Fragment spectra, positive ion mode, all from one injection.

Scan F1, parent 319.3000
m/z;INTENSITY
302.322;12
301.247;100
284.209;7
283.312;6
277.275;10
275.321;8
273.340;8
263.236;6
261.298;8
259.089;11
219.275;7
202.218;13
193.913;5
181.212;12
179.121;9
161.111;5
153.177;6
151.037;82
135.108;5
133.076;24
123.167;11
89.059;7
Composition C22H39O+; not identified further. A better scan would help confirm this. Much of the strong signal is not assigned to this ion. Observed at 1241 s.

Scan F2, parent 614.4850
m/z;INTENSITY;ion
501.487;5;
492.073;6;
227.199;5;C14H27O2+
177.112;27;C8H17O4+
133.906;5;
133.086;100;C6H13O3+
Ion C31H68NO10+, likely [M+NH4]+ of C31H64O10; structure open. Observed at 1204 s.
Candidates for C31H64O10 [M+NH4]+, with the chance of each: 20% CCCCCCCCCCCCCOCCOCCOCCOCCOCCOCCOCCOCCOCCO; 80% something else

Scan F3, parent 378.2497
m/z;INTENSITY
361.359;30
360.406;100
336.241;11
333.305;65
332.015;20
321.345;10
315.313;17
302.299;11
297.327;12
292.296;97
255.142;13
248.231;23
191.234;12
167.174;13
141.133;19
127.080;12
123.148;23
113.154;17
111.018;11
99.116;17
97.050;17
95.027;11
Low-mass fragments fit 111.018 C4H3N2O2+, 99.116 C7H15+, 97.050 C3H5N4+. No formula scored well. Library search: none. Observed at 308 s.

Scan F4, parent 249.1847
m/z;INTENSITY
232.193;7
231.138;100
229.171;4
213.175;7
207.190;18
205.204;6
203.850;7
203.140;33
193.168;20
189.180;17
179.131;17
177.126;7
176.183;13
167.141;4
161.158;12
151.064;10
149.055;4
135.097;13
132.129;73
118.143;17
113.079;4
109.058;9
Composition C16H25O2+; not identified further. A better scan would help confirm this. Much of the strong signal is not assigned to this ion. Observed at 632 s.

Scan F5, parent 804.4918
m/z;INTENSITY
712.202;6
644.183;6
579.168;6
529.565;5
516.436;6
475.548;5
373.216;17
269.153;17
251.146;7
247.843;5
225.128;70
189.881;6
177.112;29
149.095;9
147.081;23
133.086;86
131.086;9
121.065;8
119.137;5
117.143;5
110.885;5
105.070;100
Low-mass fragments fit 133.086 C6H13O3+, 131.086 C10H11+, 121.065 C8H9O+, 105.070 C8H9+. Commonly read as 133.086 (polyethylene glycol unit), though other structures fit. No formula scored well. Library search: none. Observed at 763 s.

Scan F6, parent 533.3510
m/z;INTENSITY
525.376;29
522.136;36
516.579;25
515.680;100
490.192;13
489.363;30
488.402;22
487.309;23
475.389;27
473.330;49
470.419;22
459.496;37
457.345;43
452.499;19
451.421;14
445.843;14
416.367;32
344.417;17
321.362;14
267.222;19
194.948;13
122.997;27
Mass differences fit CO2 to 489.363, C2H6O to 487.309, C2H4O2 to 473.330. No formula scored well. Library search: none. Observed at 949 s.

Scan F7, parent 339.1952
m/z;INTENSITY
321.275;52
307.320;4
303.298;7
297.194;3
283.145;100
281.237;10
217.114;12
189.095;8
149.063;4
Composition C22H27O3+; not identified further. A better scan would help confirm this. Much of the strong signal is not assigned to this ion. Observed at 1016 s.

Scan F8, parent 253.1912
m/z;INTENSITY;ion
236.252;15;
235.157;100;C14H21NO2+•
217.133;14;
211.144;7;C11H19N2O2+
209.087;6;
207.854;3;
197.021;3;
195.112;19;
193.169;15;C12H21N2+
191.143;4;C13H19O+
180.219;5;
177.104;7;
153.089;6;
137.037;8;
126.925;3;
123.165;11;
Best ion formula, uncertain: C14H25N2O2+. Observed at 235 s.

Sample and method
Sample origin: Homo sapiens
Instrument: LTQ Orbitrap Velos
Preparation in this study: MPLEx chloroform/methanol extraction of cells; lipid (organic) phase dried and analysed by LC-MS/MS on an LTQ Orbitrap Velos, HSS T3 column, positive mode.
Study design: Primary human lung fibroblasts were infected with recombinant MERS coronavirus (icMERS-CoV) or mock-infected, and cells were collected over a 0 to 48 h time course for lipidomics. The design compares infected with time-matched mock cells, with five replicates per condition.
This injection: material: primary lung fibroblasts; treatment: icMERS-CoV infection; method: lipidomics LC-MS/MS, positive mode, HSS T3, LTQ Orbitrap Velos; time: 0 h
Dataset: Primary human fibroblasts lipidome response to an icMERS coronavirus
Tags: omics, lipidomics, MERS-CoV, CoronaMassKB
